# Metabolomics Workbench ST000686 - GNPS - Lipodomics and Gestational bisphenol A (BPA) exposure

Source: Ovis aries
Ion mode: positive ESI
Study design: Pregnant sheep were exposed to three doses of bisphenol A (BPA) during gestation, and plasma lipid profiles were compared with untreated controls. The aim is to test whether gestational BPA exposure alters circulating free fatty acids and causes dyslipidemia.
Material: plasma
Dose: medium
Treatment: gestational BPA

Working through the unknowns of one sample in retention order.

MsmsSpectrum(title="S1", precursor_mz=594.3519, retention_time_s=112, peaks={594.353: (100, "C30H54NNaO7P+ precursor"), 535.278: (44, "C27H45NaO7P+ loss of C3H9N"), 104.107: (5, "C5H14NO+"), 146.981: (2, "C2H5NaO4P+"), 497.104: 2, 534.287: 2})
Probably LPC 22:4, C30H54NO7P, as [M+Na]+.

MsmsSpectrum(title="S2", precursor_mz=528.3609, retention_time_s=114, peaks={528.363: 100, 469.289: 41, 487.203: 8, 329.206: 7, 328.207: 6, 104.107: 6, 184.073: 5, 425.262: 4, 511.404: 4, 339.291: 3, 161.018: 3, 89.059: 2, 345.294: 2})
Neutral losses: C3H9N to 469.289. Fragments with one fitting formula: 104.107 C5H14NO+.

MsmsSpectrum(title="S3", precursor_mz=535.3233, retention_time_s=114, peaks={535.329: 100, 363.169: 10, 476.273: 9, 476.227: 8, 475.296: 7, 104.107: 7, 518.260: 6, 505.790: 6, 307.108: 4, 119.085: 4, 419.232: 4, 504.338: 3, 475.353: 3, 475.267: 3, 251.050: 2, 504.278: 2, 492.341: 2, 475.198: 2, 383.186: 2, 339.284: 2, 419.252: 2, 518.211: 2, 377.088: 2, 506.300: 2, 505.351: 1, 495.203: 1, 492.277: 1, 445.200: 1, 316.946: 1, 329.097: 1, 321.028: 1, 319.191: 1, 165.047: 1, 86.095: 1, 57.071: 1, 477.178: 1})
Neutral losses: CH5N to 504.278. Fragments with one fitting formula: 119.085 C9H11+, 104.107 C5H14NO+. Commonly read as 104.107 (choline), though other structures fit.

MsmsSpectrum(title="S4", precursor_mz=572.3707, retention_time_s=115, peaks={572.371: (100, "C30H55NO7P+ precursor"), 184.072: (21, "C5H15NO4P+"), 373.233: (7, "C16H38O7P+"), 372.230: (6, "C19H35NO4P+"), 554.358: (6, "C30H53NO6P+ loss of H2O"), 104.107: (4, "C5H14NO+"), 133.086: 3, 555.432: 2, 371.228: 2, 485.260: 2, 513.261: 1, 177.111: 1, 89.060: 1, 367.283: (1, "C22H39O4+"), 146.980: 1, 134.089: 1, 570.536: 1, 125.000: 1})
Likely formula C30H54NO7P ([M+H]+, ion C30H55NO7P+). Class: Glycerophospholipids.

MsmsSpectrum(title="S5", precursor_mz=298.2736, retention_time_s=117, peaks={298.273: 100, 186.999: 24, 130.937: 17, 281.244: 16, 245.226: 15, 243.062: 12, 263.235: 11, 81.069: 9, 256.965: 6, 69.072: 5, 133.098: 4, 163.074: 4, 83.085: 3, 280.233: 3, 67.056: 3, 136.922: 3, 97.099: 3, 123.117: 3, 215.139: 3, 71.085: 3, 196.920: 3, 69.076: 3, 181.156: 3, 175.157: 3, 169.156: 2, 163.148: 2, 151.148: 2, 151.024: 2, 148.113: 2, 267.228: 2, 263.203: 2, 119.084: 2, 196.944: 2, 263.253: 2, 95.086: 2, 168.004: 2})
The ion is C18H36NO2+.

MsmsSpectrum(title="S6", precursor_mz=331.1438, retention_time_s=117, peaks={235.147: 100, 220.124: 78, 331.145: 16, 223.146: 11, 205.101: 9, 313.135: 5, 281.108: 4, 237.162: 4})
Candidate ion formulas, none certain: C20H24ClO2+ (81% of fragment height); C19H24O3P+ (90% of fragment height).

MsmsSpectrum(title="S7", precursor_mz=336.3094, retention_time_s=117, peaks={151.096: (100, "C6H15O4+"), 319.285: (97, "C18H39O4+ loss of NH3"), 89.060: 29, 133.085: 13, 301.288: 8, 319.201: 8, 169.159: (7, "C11H21O+"), 71.086: (4, "C5H11+"), 109.101: 3})
Likely Triethylene Glycol Monododecyl Ether, CCCCCCCCCCCCOCCOCCOCCO or a close isomer (C18H38O4, [M+NH4]+). Class: Organooxygen compounds.
Structure candidates for C18H38O4 [M+NH4]+, most likely first: Triethylene Glycol Monododecyl Ether, CCCCCCCCCCCCOCCOCCOCCO (0.78); 2-[2-[2-(10-methylundecoxy)ethoxy]ethoxy]ethanol, CC(C)CCCCCCCCCOCCOCCOCCO (0.03); not listed (0.19)

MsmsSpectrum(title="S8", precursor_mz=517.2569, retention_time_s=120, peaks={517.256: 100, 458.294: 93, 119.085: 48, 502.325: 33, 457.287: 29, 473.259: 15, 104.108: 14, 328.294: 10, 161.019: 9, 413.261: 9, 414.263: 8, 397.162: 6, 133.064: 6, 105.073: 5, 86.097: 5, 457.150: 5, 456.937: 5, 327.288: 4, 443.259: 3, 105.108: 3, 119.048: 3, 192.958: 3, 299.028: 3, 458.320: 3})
Fragments with one fitting formula: 119.085 C9H11+, 86.097 C5H12N+.

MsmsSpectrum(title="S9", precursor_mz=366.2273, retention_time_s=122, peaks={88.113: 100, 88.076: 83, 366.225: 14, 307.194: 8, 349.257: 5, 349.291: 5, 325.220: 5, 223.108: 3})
Candidate ion formulas, none certain: C20H32NO5+ (59% of fragment height). If C20H32NO5+: main product ions: 88.113 C5H14N+, 88.076 C4H10NO+.

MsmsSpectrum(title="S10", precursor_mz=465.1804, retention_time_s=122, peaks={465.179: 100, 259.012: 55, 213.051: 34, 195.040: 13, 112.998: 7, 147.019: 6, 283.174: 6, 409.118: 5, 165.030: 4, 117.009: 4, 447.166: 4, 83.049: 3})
Candidate ion formulas, none certain: C21H29N4O6S+ (95% of fragment height).

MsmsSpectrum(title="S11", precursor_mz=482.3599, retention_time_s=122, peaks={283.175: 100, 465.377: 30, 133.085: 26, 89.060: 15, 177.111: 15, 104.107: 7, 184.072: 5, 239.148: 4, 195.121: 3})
Tentative composition C24H53NO6P+.

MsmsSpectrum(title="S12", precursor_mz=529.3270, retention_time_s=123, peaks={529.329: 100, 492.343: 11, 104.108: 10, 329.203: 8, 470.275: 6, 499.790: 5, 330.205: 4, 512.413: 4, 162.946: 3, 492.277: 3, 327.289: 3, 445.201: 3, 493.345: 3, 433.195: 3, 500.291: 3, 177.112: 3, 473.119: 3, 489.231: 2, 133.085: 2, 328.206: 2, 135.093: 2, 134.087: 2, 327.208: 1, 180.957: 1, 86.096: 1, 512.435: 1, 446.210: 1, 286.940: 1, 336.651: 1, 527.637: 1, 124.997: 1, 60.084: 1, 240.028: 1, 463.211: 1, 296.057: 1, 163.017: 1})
Fragments with one fitting formula: 104.108 C5H14NO+, 86.096 C5H12N+. Commonly read as 104.108 (choline), though other structures fit.

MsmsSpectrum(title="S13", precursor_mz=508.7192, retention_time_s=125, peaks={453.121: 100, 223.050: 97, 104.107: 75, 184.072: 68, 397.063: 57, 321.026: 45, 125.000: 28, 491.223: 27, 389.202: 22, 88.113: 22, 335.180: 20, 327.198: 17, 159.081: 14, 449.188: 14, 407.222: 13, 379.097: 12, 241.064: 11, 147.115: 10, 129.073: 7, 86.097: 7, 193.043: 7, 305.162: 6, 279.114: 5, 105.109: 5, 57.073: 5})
Fragments with one fitting formula: 104.107 C5H14NO+, 88.113 C5H14N+, 86.097 C5H12N+. Commonly read as 104.107 (choline), though other structures fit.

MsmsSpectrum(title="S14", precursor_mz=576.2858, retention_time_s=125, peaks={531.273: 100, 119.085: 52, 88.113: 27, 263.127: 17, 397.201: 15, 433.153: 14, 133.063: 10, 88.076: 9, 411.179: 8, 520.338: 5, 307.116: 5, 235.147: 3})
Fragments with one fitting formula: 119.085 C9H11+, 88.113 C5H14N+, 88.076 C4H10NO+.

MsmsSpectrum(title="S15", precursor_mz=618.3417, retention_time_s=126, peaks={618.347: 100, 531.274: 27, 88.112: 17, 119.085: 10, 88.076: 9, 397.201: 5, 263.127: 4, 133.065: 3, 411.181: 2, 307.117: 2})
Fragments with one fitting formula: 119.085 C9H11+, 88.112 C5H14N+, 88.076 C4H10NO+. Candidate ion formulas, none certain: C37H48NO7+ (97% of fragment height); C30H53NO10P+ (97% of fragment height).
